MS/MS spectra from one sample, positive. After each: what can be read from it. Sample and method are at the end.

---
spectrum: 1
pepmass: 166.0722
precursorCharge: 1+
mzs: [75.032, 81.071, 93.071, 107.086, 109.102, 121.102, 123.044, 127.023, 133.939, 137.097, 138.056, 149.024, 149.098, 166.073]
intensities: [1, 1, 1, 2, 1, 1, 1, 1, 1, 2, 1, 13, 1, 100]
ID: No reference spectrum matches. No confident formula. Low-mass fragments fit 123.044 C7H7O2+. Observed at 330 s.

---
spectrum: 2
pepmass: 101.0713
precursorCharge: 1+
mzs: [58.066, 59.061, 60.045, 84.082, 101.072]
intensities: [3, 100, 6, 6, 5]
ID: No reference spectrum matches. No confident formula. Observed at 319 s.

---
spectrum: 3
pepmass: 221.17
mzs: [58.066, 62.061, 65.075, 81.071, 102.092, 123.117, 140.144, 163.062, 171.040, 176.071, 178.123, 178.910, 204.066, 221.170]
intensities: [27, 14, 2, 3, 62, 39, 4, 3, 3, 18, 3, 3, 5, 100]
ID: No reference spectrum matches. No confident formula. Low-mass fragments fit 102.092 C5H12NO+, 62.061 C2H8NO+. Observed at 325 s.

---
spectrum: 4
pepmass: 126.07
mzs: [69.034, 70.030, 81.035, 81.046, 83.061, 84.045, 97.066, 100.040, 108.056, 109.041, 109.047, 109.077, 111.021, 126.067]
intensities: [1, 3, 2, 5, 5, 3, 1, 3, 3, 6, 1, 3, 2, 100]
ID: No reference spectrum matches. No confident formula. Low-mass fragments fit 97.066 C6H9O+, 69.034 C4H5O+. Observed at 320 s.

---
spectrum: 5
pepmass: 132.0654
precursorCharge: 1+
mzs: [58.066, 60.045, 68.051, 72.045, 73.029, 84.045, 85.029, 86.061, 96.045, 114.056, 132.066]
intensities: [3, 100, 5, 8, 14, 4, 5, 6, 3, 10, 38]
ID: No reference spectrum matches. No confident formula. Low-mass fragments fit 114.056 C5H8NO2+, 86.061 C4H8NO+, 73.029 C3H5O2+, 72.045 C3H6NO+, 68.051 C4H6N+. Observed at 322 s.

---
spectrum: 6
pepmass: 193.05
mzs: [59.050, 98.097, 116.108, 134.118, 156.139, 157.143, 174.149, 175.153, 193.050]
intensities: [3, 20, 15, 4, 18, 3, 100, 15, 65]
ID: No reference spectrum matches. No confident formula. Observed at 319 s.

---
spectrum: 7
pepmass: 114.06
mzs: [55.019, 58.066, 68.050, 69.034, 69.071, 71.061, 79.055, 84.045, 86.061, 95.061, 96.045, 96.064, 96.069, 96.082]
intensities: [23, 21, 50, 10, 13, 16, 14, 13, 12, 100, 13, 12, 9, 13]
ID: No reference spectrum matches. No confident formula. Observed at 322 s.

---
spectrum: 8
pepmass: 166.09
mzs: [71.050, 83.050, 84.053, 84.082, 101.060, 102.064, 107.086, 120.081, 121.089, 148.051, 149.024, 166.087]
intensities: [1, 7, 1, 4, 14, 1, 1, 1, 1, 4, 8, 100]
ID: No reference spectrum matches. No confident formula. Observed at 313 s.

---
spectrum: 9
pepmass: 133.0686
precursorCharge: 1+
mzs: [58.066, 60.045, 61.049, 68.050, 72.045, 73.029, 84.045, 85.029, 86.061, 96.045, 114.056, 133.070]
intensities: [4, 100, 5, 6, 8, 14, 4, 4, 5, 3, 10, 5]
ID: Best ion formula, uncertain: C5H10NO3+. The selected precursor is its M+1 isotope peak. Observed at 332 s.

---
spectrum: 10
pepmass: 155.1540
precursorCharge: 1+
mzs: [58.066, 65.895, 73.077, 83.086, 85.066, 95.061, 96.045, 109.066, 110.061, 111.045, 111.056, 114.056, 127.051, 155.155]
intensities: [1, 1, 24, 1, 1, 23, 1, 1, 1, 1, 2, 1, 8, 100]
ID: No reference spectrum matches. No confident formula. Low-mass fragments fit 73.077 C3H9N2+. Observed at 321 s.

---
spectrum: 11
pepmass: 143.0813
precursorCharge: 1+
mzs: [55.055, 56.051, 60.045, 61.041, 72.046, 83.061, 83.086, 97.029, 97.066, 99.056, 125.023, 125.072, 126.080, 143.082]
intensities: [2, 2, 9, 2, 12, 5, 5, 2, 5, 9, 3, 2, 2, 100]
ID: The ion at 72.046 would be the monomer if this is a proton-bound dimer. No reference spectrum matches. No confident formula. Low-mass fragments fit 125.072 C6H9N2O+, 99.056 C4H7N2O+, 97.066 C6H9O+, 97.029 C5H5O2+, 83.061 C4H7N2+. Observed at 328 s.

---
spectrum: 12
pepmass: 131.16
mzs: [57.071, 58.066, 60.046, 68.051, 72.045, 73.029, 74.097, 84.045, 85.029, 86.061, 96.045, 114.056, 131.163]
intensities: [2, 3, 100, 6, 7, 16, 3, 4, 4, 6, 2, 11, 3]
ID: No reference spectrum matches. No confident formula. Observed at 325 s.

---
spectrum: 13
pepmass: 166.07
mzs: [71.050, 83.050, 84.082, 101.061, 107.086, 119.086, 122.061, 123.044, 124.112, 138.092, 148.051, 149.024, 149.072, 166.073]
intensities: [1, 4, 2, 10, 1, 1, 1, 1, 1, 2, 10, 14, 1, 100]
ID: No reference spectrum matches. No confident formula. Low-mass fragments fit 119.086 C9H11+, 107.086 C8H11+. Observed at 317 s.

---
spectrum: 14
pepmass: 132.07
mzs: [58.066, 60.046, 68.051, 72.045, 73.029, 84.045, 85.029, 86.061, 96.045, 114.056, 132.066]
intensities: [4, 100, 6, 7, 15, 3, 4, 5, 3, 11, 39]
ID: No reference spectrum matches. No confident formula. Observed at 333 s.

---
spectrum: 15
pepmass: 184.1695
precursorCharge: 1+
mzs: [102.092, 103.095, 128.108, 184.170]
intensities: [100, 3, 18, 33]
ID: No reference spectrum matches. No confident formula. Low-mass fragments fit 128.108 C7H14NO+, 102.092 C5H12NO+. Observed at 324 s.

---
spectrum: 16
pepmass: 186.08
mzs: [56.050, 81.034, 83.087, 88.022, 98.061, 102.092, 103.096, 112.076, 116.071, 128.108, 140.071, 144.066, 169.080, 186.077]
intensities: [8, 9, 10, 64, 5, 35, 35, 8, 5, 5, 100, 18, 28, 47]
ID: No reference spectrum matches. No confident formula. Low-mass fragments fit 56.050 C3H6N+. Observed at 324 s.

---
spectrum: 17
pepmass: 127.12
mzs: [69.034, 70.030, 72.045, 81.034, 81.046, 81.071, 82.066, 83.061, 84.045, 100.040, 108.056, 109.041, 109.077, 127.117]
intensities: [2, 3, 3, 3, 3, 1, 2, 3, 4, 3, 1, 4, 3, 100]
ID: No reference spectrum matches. No confident formula. Observed at 322 s.

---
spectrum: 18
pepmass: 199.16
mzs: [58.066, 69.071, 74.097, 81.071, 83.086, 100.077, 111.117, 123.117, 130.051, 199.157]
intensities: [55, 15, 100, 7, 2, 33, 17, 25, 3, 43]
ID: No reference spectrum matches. No confident formula. Observed at 310 s.

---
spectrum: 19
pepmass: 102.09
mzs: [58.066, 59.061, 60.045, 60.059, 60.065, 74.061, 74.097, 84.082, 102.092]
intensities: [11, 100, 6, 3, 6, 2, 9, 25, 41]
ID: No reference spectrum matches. No confident formula. Observed at 320 s.

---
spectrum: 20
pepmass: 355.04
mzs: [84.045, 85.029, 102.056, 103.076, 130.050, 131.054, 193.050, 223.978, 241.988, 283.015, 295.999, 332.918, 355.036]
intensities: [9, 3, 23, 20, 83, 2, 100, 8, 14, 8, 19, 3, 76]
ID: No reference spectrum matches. No confident formula. Low-mass fragments fit 130.050 C5H8NO3+, 103.076 C5H11O2+, 102.056 C4H8NO2+, 84.045 C4H6NO+. Observed at 325 s.

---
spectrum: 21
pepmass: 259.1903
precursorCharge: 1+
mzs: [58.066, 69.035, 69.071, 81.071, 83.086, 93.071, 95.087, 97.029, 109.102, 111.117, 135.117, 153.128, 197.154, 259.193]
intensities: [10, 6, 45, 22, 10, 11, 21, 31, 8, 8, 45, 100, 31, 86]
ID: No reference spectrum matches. No confident formula. Low-mass fragments fit 153.128 C10H17O+, 111.117 C8H15+, 109.102 C8H13+, 95.087 C7H11+, 83.086 C6H11+, 81.071 C6H9+, 69.071 C5H9+. Observed at 328 s.

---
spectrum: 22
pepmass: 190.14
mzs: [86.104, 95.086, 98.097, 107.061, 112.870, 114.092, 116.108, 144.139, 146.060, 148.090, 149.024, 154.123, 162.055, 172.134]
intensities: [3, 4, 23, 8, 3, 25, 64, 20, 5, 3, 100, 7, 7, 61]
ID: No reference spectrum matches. No confident formula. Observed at 311 s.

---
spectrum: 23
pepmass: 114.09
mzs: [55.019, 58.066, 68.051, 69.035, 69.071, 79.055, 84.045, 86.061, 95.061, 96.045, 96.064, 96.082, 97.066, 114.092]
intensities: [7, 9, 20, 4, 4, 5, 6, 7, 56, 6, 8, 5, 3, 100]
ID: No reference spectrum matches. No confident formula. Low-mass fragments fit 68.051 C4H6N+. Observed at 328 s.

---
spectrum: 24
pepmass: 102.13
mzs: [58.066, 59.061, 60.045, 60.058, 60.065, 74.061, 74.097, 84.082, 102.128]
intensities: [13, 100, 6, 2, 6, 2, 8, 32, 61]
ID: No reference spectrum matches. No confident formula. Low-mass fragments fit 74.097 C4H12N+. Observed at 313 s.

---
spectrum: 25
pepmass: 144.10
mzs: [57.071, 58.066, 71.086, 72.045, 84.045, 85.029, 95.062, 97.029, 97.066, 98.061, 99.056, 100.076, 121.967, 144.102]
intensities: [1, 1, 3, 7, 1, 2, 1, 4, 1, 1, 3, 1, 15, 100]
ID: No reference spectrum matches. No confident formula. Low-mass fragments fit 100.076 C5H10NO+, 99.056 C4H7N2O+, 98.061 C5H8NO+, 84.045 C4H6NO+, 72.045 C3H6NO+. Observed at 332 s.

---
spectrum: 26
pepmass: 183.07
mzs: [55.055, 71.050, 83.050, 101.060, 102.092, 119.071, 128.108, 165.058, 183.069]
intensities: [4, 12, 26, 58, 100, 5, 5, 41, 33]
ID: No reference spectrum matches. No confident formula. Low-mass fragments fit 119.071 C5H11O3+. Observed at 315 s.

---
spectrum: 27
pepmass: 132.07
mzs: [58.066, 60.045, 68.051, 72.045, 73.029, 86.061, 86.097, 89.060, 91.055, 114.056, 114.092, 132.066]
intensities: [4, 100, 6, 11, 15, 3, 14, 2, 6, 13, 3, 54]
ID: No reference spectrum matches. No confident formula. Low-mass fragments fit 91.055 C7H7+. Observed at 311 s.

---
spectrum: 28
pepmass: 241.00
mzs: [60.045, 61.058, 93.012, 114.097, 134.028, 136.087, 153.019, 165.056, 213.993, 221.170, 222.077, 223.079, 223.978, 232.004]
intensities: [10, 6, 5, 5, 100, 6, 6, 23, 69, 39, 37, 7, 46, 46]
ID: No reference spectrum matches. No confident formula. Observed at 312 s.

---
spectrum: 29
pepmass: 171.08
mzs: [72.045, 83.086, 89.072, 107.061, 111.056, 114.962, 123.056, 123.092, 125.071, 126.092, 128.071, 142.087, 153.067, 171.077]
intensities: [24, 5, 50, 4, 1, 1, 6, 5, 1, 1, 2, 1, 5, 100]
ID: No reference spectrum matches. No confident formula. Low-mass fragments fit 83.086 C6H11+. Observed at 315 s.

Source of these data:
Species: Geodermatophilaceae_bacterium
MS platform: Q Exactive
Study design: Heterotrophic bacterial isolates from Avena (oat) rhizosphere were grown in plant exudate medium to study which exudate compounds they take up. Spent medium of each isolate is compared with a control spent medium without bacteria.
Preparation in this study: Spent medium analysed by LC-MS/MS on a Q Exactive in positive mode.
Method: Q Exactive, positive mode, LC-MS/MS
Material: spent medium
Strain: URHB0062
Treatment: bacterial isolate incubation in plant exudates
Project: Avena isolates exudates uptake
